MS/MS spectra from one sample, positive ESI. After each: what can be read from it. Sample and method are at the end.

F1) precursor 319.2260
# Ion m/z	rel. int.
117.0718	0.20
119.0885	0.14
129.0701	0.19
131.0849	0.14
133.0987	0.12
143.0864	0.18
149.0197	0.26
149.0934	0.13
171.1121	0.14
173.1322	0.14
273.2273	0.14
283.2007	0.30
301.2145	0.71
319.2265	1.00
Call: Composition C20H31O3+; not identified further. Observed at 517 s.

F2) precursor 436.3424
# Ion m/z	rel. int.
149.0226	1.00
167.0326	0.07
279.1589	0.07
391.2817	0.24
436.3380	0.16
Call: Likely formula C26H42O4 ([M+NH4]+, ion C26H46NO4+). A better scan would help confirm this. Estimated probability 0.88. Observed at 517 s.
Peaks:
  436.3380 C26H46NO4+ precursor
  279.1589 C16H23O4+
  149.0226 C8H5O3+

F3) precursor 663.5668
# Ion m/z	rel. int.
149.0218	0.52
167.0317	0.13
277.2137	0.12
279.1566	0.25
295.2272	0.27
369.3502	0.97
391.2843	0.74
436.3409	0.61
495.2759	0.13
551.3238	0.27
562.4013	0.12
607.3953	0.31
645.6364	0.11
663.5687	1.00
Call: Composition C45H75O3+; not identified further. A better scan would help confirm this. Observed at 517 s.

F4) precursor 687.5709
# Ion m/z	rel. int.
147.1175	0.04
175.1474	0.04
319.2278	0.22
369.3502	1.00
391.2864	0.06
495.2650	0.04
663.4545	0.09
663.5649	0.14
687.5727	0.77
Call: Likely formula C47H74O3 ([M+H]+, ion C47H75O3+). A better scan would help confirm this. Estimated probability 0.74. Observed at 518 s.
Peaks:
  687.5727 C47H75O3+ precursor
  369.3502 C27H45+
  319.2278 C20H31O3+
  175.1474 C13H19+
  147.1175 C11H15+
Possible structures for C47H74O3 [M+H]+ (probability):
  CCC(CCCC(CC)C(=O)CC(=O)OC1CCC2(C)C(=CCC3C2CCC2(C)C(C(C)CCCC(C)C)CCC32)C1)CCc1ccccc1 (10%)
  CCC=CCC=CCC=CCC=CCC=CCC(CC(=O)O)OC1CCC2(C)C(=CCC3C2CCC2(C)C(C(C)CCCC(C)C)CCC32)C1 (3%)
  not listed (87%)

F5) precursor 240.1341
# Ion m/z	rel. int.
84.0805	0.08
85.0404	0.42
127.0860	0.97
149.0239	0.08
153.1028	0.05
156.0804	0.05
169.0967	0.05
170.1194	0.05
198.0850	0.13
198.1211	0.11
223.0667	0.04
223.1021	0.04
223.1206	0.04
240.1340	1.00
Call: By mass alone: 84.0805 C5H10N+. Observed at 519 s.

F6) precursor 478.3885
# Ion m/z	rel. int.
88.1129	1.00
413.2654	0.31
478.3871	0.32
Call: Best ion formula, uncertain: C29H52NO4+. Class: Steroids and steroid derivatives. A better scan would help confirm this. Estimated probability 0.74. Observed at 522 s.
Peaks:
  478.3871 C29H52NO4+ precursor
  88.1129 C5H14N+

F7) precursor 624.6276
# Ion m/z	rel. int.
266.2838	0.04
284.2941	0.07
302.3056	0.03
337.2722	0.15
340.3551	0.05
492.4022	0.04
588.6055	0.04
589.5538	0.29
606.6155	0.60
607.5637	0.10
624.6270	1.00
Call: A weak lead: Cer 40:0;O2, C40H81NO3, [M+H]+. Estimated probability 0.62. Observed at 523 s.
Peaks:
  624.6270 C40H82NO3+ precursor
  606.6155 C40H80NO2+ (loss of H2O)
  588.6055 C40H78NO+ (loss of 2 H2O)
  302.3056 C18H40NO2+
  284.2941 C18H38NO+
  266.2838 C18H36N+

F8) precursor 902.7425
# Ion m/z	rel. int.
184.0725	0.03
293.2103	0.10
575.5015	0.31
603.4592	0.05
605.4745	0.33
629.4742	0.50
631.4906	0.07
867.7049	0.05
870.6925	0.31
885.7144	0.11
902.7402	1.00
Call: Best ion formula, uncertain: C55H100NO8+. Observed at 526 s.
Peaks:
  902.7402 C55H100NO8+ precursor
  885.7144 C55H97O8+ (loss of NH3)
  870.6925 C54H94O8+•
  867.7049 C55H95O7+ (loss of H2O + NH3)
  631.4906 C39H67O6+
  629.4742 C39H65O6+
  605.4745 C37H65O6+
  603.4592 C37H63O6+
  575.5015 C37H67O4+
  293.2103 C18H29O3+

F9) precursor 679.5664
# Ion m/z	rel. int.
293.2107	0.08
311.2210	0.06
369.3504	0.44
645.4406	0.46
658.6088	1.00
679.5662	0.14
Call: Composition C45H75O4+; not identified further. A better scan would help confirm this. Some main peaks are unassigned, so the spectrum may be mixed. Observed at 527 s.

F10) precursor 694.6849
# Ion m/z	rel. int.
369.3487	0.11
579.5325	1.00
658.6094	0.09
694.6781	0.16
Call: Likely inorganic or metal-containing ion. Estimated probability 0.80. Observed at 528 s.

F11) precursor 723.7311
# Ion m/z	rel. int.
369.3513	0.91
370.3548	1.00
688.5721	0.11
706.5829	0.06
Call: Candidate ion formulas, none certain: C46H95N2O3+ (score 0.70, explains 65%). The first would be C46H94N2O3 as [M+H]+. Observed at 528 s.

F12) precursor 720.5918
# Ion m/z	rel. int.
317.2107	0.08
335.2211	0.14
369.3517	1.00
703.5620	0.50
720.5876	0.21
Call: Best ion formula, uncertain: C45H79NNaO4+. Another ion of the same compound would help confirm this. Estimated probability 0.82. Observed at 530 s.
Peaks:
  720.5876 C45H79NNaO4+ precursor
  703.5620 C45H76NaO4+ (loss of NH3)
  369.3517 C27H45+
  335.2211 C20H31O4+
  317.2107 C20H29O3+

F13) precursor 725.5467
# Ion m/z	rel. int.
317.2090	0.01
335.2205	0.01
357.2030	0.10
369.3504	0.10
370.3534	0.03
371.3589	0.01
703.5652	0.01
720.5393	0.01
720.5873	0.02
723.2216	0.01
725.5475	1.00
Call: [M+Na]+ of C47H74O4; best candidate, uncertain: CCCCCC(O)C=CC1C(=O)C=CC1CC=CCCCC(=O)OC1CCC2(C)C(=CCC3C2CCC2(C)C(C(C)CCCC(C)C)CCC32)C1. Estimated probability 0.68. Observed at 530 s.
Peaks:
  725.5475 C47H74NaO4+ precursor
  357.2030 C20H30NaO4+
  317.2090 C18H30NaO3+
Possible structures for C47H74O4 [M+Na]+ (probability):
  CCCCCC(O)C=CC1C(=O)C=CC1CC=CCCCC(=O)OC1CCC2(C)C(=CCC3C2CCC2(C)C(C(C)CCCC(C)C)CCC32)C1 (68%)
  not listed (32%)

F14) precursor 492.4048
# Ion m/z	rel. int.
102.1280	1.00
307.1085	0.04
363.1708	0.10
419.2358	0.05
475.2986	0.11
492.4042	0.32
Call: Best ion formula, uncertain: C30H54NO4+. A better scan would help confirm this. Estimated probability 0.77. Observed at 535 s.
Peaks:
  492.4042 C30H54NO4+ precursor
  102.1280 C6H16N+

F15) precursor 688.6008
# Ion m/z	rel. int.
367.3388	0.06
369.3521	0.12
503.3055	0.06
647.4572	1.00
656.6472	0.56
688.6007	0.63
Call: Best ion formula, uncertain: C42H83KNO3+. Another ion of the same compound would help confirm this. Some main peaks are unassigned, so the spectrum may be mixed. Observed at 540 s.

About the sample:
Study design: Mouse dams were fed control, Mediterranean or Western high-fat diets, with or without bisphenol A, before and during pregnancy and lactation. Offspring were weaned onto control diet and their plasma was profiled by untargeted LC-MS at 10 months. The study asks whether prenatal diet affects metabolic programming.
This injection: run type: pooled QC
Dataset: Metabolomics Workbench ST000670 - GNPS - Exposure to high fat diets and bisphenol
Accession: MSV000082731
